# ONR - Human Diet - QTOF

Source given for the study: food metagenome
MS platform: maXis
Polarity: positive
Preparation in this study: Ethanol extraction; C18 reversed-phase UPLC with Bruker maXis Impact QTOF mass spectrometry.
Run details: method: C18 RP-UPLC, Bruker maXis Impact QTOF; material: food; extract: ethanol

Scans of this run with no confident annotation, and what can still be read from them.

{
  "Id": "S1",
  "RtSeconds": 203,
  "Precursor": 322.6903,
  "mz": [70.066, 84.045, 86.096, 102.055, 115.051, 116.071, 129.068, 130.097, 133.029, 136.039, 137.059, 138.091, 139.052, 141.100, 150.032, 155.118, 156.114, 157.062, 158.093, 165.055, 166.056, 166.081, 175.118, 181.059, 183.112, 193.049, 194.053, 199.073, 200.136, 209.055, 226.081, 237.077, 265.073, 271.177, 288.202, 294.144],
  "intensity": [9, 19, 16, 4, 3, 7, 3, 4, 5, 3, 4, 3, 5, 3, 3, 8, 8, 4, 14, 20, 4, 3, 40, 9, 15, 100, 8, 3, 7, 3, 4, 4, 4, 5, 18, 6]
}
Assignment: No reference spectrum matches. No confident formula. By mass alone: 116.071 C5H10NO2+, 84.045 C4H6NO+.

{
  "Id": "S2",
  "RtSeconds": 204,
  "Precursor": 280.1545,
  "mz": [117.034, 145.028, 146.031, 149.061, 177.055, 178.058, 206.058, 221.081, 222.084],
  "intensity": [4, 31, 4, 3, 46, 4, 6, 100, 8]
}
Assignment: [M]+ of C15H22NO4, probably Feruloylcholine, COc1cc(C=CC(=O)OCC[N+](C)(C)C)ccc1O. Likely class: Cinnamic acids and derivatives. (p = 0.77).
Candidates for C15H22NO4 [M]+, with the chance of each: Feruloylcholine, COc1cc(C=CC(=O)OCC[N+](C)(C)C)ccc1O 0.77; COc1ccc(C=CC(=O)OCC[N+](C)(C)C)cc1O 0.05; none of these 0.18
Fragment ions: 145.028: C9H5O2+; 177.055: C10H9O3+ feruloyl acylium; 221.081: C12H13O4+ (C3H9N lost)

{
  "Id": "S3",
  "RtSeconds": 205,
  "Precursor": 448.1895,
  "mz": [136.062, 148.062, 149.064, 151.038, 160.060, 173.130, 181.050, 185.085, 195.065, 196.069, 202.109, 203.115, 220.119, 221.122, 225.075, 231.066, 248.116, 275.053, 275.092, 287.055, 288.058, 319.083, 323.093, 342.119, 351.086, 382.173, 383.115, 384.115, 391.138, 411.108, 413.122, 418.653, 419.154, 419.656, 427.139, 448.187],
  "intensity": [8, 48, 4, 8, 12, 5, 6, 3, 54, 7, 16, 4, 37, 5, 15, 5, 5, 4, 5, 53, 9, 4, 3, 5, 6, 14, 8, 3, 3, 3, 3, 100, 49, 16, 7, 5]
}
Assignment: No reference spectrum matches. No confident formula. By mass alone: 160.060 C6H10NO4+, 148.062 C6H6N5+, 136.062 C5H6N5+.

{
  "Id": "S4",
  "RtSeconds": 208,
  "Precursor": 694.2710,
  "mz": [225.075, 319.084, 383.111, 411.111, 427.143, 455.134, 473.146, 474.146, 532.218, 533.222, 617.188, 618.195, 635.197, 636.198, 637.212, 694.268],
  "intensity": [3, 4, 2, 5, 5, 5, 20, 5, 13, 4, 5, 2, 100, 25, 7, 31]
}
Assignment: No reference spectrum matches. No confident formula. Losses from the precursor: C3H9N to 635.197, C6H10O5 to 532.218.

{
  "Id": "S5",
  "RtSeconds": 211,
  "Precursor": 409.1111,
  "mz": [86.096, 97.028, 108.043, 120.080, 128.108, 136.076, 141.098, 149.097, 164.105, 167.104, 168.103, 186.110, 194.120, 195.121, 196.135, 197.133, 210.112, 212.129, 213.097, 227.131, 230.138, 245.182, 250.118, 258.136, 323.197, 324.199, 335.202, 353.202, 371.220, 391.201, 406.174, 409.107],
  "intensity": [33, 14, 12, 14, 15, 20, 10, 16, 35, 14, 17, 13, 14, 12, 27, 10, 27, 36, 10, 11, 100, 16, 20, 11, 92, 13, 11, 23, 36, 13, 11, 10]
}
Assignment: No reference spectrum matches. No confident formula. By mass alone: 97.028 C5H5O2+, 86.096 C5H12N+.

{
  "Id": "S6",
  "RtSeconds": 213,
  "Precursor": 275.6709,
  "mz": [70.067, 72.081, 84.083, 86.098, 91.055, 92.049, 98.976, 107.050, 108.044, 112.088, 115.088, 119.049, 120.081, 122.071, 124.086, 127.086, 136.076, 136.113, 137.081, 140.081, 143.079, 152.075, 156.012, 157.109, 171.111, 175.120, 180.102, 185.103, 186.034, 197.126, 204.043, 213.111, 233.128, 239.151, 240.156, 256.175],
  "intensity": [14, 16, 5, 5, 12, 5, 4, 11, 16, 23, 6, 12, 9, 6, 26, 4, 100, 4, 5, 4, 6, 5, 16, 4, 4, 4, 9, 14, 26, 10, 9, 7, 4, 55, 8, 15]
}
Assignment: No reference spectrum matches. No confident formula.

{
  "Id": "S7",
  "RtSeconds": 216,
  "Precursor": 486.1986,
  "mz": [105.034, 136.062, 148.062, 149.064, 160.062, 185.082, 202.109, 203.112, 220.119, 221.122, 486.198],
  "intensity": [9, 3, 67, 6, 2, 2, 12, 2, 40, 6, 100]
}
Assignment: Ion formula probably C23H28N5O7+. (p = 0.90).
Fragment ions: 105.034: C7H5O+; 136.062: C5H6N5+; 148.062: C6H6N5+; 202.109: C10H12N5+; 220.119: C10H14N5O+; 486.198: precursor

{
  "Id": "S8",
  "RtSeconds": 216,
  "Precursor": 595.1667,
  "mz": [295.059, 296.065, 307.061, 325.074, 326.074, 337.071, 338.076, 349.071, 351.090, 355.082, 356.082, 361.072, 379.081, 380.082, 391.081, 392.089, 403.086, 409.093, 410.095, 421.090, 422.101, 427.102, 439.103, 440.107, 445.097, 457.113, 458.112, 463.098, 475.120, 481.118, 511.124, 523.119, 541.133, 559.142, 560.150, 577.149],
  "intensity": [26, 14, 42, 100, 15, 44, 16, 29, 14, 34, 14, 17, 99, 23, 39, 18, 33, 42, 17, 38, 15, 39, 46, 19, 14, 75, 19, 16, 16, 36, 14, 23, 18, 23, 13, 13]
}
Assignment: The ion is C27H31O15+.

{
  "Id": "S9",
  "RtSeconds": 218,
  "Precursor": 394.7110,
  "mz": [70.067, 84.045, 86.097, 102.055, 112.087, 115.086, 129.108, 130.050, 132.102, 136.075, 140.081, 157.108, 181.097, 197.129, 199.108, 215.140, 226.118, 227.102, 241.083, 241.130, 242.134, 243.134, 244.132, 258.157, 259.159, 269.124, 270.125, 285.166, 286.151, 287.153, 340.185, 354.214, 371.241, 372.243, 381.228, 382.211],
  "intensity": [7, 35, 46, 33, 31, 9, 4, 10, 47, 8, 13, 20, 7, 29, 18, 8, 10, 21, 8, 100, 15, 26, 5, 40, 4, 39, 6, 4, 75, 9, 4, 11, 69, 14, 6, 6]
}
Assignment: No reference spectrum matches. No confident formula. By mass alone: 136.075 C8H10NO+, 132.102 C6H14NO2+, 130.050 C5H8NO3+, 115.086 C5H11N2O+, 112.087 C5H10N3+, 102.055 C4H8NO2+.

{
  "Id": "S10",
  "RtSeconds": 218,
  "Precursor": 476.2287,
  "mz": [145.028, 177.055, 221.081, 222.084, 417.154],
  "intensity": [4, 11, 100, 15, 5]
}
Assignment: Ion formula probably C25H34NO8+. (p = 0.62).
Fragment ions: 145.028: C9H5O2+; 177.055: C10H9O3+; 221.081: C12H13O4+; 417.154: C22H25O8+ (C3H9N lost)

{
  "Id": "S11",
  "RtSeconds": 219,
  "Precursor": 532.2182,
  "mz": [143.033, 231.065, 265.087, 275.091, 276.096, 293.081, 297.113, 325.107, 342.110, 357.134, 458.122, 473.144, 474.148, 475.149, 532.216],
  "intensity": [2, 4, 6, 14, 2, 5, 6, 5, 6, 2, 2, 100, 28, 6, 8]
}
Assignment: Likely formula C27H34NO10 ([M]+, ion C27H34NO10+). A better scan would help confirm this. (p = 0.74).
Fragment ions: 231.065: C13H11O4+; 265.087: C17H13O3+; 275.091: C15H15O5+; 293.081: C18H13O4+; 297.113: C18H17O4+; 325.107: C19H17O5+; 473.144: C24H25O10+ (C3H9N lost); 532.216: precursor

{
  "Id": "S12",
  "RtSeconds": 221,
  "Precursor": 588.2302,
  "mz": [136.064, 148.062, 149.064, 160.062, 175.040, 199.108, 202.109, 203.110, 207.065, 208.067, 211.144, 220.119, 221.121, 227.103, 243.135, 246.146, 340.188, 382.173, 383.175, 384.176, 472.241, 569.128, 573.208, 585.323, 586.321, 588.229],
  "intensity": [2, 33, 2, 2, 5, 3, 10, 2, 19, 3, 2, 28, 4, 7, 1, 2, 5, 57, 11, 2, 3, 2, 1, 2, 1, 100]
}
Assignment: Ion formula probably C27H34N5O10+. (p = 0.54).
Candidates for C27H33N5O10 [M+H]+, with the chance of each: COc1cc(C=CC(=O)OCC2OC(OCC(C)=CCNc3ncnc4nc[nH]c34)C(O)C(O)C2O)cc(OC)c1O (in silico) 0.10; none of these 0.90
Fragment ions: 175.040: C10H7O3+; 199.108: C9H15N2O3+; 202.109: C10H12N5+; 207.065: C11H11O4+; 227.103: C10H15N2O4+; 340.188: C16H26N3O5+; 382.173: C16H24N5O6+; 588.229: precursor

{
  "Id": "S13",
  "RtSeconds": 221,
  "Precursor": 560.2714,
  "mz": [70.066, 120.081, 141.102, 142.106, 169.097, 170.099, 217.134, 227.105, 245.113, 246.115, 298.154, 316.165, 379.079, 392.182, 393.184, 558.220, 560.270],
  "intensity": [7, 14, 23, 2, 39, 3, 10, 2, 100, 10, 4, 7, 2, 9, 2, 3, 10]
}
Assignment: Likely CC(N)C(=O)N1CCCC1C(=O)NC(Cc1ccccc1)C(=O)N1CCCC1C(=O)NC(CCC(=O)O)C(=O)O or a close isomer (C27H37N5O8, [M+H]+). (p = 0.78).
Candidates for C27H37N5O8 [M+H]+, with the chance of each: CC(N)C(=O)N1CCCC1C(=O)NC(Cc1ccccc1)C(=O)N1CCCC1C(=O)NC(CCC(=O)O)C(=O)O 0.78; none of these 0.22
Fragment ions: 70.066: C4H8N+; 120.081: C8H10N+; 141.102: C7H13N2O+; 169.097: C8H13N2O2+; 217.134: C13H17N2O+; 245.113: C10H17N2O5+; 298.154: C17H20N3O2+; 392.182: C19H26N3O6+; 560.270: precursor

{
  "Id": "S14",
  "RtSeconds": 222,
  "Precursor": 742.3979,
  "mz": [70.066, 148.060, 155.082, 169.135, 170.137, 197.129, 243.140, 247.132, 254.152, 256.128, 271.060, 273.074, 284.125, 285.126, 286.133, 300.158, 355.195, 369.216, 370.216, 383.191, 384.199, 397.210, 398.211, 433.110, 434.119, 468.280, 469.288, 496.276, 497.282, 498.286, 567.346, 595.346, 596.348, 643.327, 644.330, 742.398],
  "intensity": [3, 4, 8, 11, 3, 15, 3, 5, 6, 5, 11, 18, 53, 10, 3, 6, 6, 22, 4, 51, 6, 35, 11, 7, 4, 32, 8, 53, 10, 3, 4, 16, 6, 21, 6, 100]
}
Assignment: Tentatively CCC(C)C(NC(=O)C(CCC(=O)O)NC(=O)CNC(=O)C1CCCN1C(=O)C(N)C(C)C)C(=O)NC(C(=O)NC(CCC(=O)O)C(=O)O)C(C)C or a related isomer (C33H55N7O12, [M+H]+). (p = 0.61).
Candidates for C33H55N7O12 [M+H]+, with the chance of each: CCC(C)C(NC(=O)C(CCC(=O)O)NC(=O)CNC(=O)C1CCCN1C(=O)C(N)C(C)C)C(=O)NC(C(=O)NC(CCC(=O)O)C(=O)O)C(C)C 0.61; CC(C)CC(NC(=O)C(CCC(=O)O)NC(=O)CNC(=O)C1CCCN1C(=O)C(N)C(C)C)C(=O)NC(C(=O)NC(CCC(=O)O)C(=O)O)C(C)C (in silico) 0.03; none of these 0.36
Fragment ions: 70.066: C4H8N+; 148.060: C5H10NO4+; 155.082: C7H11N2O2+; 197.129: C10H17N2O2+; 247.132: C15H19O3+; 254.152: C14H22O4+•; 256.128: C11H18N3O4+; 271.060: C15H11O5+; 273.074: C11H9N6O3+; 286.133: C19H16N3+; 300.158: C14H18N7O+; 383.191: C16H31O10+; 384.199: C15H26N7O5+; 397.210: C20H31NO7+•; 433.110: C16H21N2O12+; 468.280: C21H42NO10+; 469.288: C19H41N4O9+; 497.282: C20H41N4O10+; 742.398: precursor

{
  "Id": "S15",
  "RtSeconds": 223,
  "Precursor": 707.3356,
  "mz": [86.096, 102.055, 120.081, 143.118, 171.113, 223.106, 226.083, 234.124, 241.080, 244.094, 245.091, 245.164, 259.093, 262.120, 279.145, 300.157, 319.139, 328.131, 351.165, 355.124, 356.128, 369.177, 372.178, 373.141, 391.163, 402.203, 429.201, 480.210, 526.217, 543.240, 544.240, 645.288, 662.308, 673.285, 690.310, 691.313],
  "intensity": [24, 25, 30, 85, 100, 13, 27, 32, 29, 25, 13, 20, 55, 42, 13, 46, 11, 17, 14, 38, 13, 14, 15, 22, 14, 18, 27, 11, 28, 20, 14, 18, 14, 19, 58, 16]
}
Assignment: Ion formula probably C31H47N8O11+. This spectrum alone may not be enough to confirm it. (p = 0.59).
Candidates for C31H46N8O11 [M+H]+, with the chance of each: CC(C)C(NC(=O)C1CCCN1C(=O)C(Cc1cnc[nH]1)NC(=O)C(CCC(=O)O)NC(=O)C(CCC(=O)O)NC(=O)C1CCCN1)C(=O)O (in silico) 0.10; none of these 0.90
Fragment ions: 86.096: C5H12N+; 102.055: C4H8NO2+; 120.081: C8H10N+; 143.118: C7H15N2O+; 171.113: C8H15N2O2+; 223.106: C9H13N5O2+•; 226.083: C9H12N3O4+; 234.124: C12H16N3O2+; 244.094: C10H10N7O+; 245.091: C11H11N5O2+•; 245.164: C15H21N2O+; 259.093: C10H15N2O6+; 262.120: C13H16N3O3+; 279.145: C13H19N4O3+; 300.157: C14H18N7O+; 319.139: C14H23O8+; 328.131: C18H14N7+; 372.178: C17H22N7O3+; 373.141: C20H17N6O2+; 402.203: C21H28N3O5+; 429.201: C19H25N8O4+; 480.210: C21H30N5O8+; 543.240: C22H35N6O10+; 544.240: C26H34N5O8+; 645.288: C30H41N6O10+ (CH6N2O lost); 690.310: C31H44N7O11+ (NH3 lost)

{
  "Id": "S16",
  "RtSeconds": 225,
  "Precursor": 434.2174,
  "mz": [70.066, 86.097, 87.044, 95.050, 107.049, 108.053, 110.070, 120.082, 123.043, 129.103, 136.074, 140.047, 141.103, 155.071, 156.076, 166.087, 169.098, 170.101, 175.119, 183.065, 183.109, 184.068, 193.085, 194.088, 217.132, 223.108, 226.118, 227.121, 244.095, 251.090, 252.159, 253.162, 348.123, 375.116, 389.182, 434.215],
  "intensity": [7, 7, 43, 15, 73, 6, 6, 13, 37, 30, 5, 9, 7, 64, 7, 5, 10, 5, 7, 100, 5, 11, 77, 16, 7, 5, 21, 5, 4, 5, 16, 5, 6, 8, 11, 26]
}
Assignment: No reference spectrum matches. No confident formula. By mass alone: 141.103 C7H13N2O+, 129.103 C6H13N2O+, 107.049 C7H7O+, 95.050 C6H7O+, 87.044 C4H7O2+, 86.097 C5H12N+.
